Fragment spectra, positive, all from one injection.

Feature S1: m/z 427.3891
427.392=1000 <precursor>
191.178=653 <C14H23+>
409.381=416 <C30H49+ loss of H2O>
149.132=348 <C11H17+>
219.209=293 <C16H27+>
163.147=292 <C12H19+>
205.193=277 <C15H25+>
109.101=268 <C8H13+>
207.173=201 <C14H23O+>
135.116=191 <C10H15+>
203.179=191 <C15H23+>
217.194=189 <C16H25+>
95.086=165 <C7H11+>
410.385=163
123.116=163 <C9H15+>
189.162=135 <C14H21+>
179.141=130 <C12H19O+>
121.101=112 <C9H13+>
177.162=105 <C13H21+>
137.132=94 <C10H17+>
192.181=93
161.132=80 <C12H17+>
ID: Ion C30H51O+, likely [M+H]+ of C30H50O; structure open. This scan alone may not settle the call. (p = 0.83). It comes off at 17.6 min.

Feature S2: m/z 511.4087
395.329=1000 <C28H43O+>
367.335=687 <C27H43+>
205.194=624 <C15H25+>
511.411=562 <precursor>
377.318=527 <C28H41+>
133.100=523 <C10H13+>
161.132=414 <C12H17+>
109.100=411 <C8H13+>
135.116=391 <C10H15+>
163.147=379 <C12H19+>
191.178=376 <C14H23+>
396.331=359
509.502=323
147.116=296 <C11H15+>
493.400=285 <C34H53O2+ loss of H2O>
175.110=281 <C12H15O+>
159.115=278 <C12H15+>
149.132=260 <C11H17+>
177.127=250 <C12H17O+>
131.084=228 <C10H11+>
145.099=228
121.100=197 <C9H13+>
ID: Best ion formula, uncertain: C34H55O3+. This scan alone may not settle the call. (p = 0.83). It comes off at 17.6 min.

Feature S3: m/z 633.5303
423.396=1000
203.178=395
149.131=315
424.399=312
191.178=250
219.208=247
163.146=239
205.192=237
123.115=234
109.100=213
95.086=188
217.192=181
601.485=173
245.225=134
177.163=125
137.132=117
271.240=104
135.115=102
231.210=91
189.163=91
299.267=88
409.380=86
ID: By mass alone: 95.086 C7H11+. It comes off at 17.6 min.

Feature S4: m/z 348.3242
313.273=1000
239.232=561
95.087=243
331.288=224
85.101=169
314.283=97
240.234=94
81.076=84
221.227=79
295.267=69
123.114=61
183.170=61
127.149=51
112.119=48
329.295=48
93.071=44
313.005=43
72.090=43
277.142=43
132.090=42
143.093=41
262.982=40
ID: By mass alone: 127.149 C9H19+, 95.087 C7H11+, 85.101 C6H13+. It comes off at 17.6 min.

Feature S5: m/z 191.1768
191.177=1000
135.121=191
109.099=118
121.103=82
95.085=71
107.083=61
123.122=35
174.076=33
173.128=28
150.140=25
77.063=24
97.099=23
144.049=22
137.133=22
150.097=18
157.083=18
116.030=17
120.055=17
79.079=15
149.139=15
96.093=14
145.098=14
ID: By mass alone: 97.099 C7H13+. It comes off at 17.6 min.

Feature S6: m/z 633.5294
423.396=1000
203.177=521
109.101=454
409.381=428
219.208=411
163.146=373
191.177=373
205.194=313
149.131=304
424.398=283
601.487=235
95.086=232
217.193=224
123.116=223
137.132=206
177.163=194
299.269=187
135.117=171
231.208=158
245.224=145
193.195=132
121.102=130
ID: By mass alone: 121.102 C9H13+. It comes off at 17.7 min.

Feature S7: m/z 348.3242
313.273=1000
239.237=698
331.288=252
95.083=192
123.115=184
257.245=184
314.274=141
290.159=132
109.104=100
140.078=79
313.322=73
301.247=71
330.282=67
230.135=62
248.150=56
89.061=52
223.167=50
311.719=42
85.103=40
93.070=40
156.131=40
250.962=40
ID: Tentative formulas, best first: C23H42NO+ (score 0.31, explains 38%). By mass alone: 89.061 C4H9O2+. It comes off at 17.7 min.

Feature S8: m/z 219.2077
219.209=1000 <precursor>
149.130=392
107.085=307 <C8H11+>
163.146=302 <C12H19+ loss of C4H8>
123.116=260 <C9H15+ loss of C7H12>
109.100=229 <C8H13+>
135.116=177 <C10H15+ loss of C6H12>
95.086=152 <C7H11+>
121.100=111 <C9H13+ loss of C7H14>
137.132=103 <C10H17+ loss of C6H10>
111.114=97
177.164=70 <C13H21+ loss of C3H6>
150.138=58
164.152=49
93.069=36 <C7H9+>
81.069=31 <C6H9+>
97.101=22 <C7H13+>
138.136=17
110.103=17
122.104=14
148.842=13
151.152=13
ID: The ion is C16H27+. (p = 1.00). It comes off at 17.8 min.

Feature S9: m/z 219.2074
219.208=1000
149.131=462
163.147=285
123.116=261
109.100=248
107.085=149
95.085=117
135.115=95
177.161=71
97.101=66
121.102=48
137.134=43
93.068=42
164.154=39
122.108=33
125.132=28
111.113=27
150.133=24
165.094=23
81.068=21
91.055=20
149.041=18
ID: Mass differences fit C3H6 to 177.161. By mass alone: 125.132 C9H17+, 97.101 C7H13+. It comes off at 17.8 min.

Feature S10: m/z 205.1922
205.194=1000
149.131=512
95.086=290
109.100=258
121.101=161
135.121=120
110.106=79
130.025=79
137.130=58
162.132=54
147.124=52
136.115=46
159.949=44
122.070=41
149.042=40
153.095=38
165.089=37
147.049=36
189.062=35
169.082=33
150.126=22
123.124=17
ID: Mass differences fit C4H8 to 149.131, C5H8 to 137.130. It comes off at 17.8 min.

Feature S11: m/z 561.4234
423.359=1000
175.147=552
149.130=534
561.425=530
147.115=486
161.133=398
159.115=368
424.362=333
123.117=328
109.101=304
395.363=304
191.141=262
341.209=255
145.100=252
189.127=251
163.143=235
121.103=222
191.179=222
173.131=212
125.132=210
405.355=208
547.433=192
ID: Tentative formulas, best first: C33H57N2O5+ (score 0.42, explains 96%). By mass alone: 125.132 C9H17+. It comes off at 17.8 min.

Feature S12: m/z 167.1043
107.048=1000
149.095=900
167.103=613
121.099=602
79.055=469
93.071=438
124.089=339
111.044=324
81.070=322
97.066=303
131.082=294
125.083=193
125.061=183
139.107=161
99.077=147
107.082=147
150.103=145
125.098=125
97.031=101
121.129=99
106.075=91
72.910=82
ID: Tentative formulas, best first: C8H16NaO2+ (score 0.13, explains 70%). Mass differences fit 2 H2O to 131.082, CH2O2 to 121.099, C2H4O2 to 107.082. It comes off at 17.8 min.

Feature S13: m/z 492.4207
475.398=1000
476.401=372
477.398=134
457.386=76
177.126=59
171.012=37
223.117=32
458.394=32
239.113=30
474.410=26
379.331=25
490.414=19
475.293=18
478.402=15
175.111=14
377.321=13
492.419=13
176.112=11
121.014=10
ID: Tentative formulas, best first: C27H58NO6+ (score 0.58, explains 81%). Assuming C27H58NO6+: fragments: 475.398 C27H55O6+, 457.386 C27H53O5+, 177.126 C12H17O+. It comes off at 17.8 min.

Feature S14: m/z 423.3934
423.396=1000 <precursor>
203.178=433 <C15H23+>
149.132=361 <C11H17+>
163.147=361 <C12H19+>
219.209=339 <C16H27+>
191.178=334 <C14H23+>
205.193=306 <C15H25+>
109.101=238 <C8H13+>
217.193=237 <C16H25+>
189.163=234 <C14H21+>
177.162=220 <C13H21+>
135.116=217 <C10H15+>
123.117=209 <C9H15+>
95.085=182 <C7H11+>
407.367=180 <C30H47+ loss of CH4>
137.132=138 <C10H17+>
231.207=134
299.273=125 <C22H35+>
175.148=124 <C13H19+>
147.116=113 <C11H15+>
121.099=111
245.224=104 <C18H29+>
ID: Best ion formula, uncertain: C31H51+. (p = 0.81). It comes off at 17.9 min.

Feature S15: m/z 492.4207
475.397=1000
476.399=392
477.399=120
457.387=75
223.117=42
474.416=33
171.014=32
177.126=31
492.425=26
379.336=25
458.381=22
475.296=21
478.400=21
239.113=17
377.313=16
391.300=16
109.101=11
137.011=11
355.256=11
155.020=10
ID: Tentative formulas, best first: C27H58NO6+ (score 0.31, explains 87%). Mass differences fit NH3 to 475.397. It comes off at 17.9 min.

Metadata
Instrument: Maxis II q-TOF
Study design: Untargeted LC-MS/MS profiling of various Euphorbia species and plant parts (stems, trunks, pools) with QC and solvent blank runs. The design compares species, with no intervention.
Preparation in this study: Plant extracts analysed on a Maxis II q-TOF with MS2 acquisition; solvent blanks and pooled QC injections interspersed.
Run type: pooled QC
Data set: Various plant parts
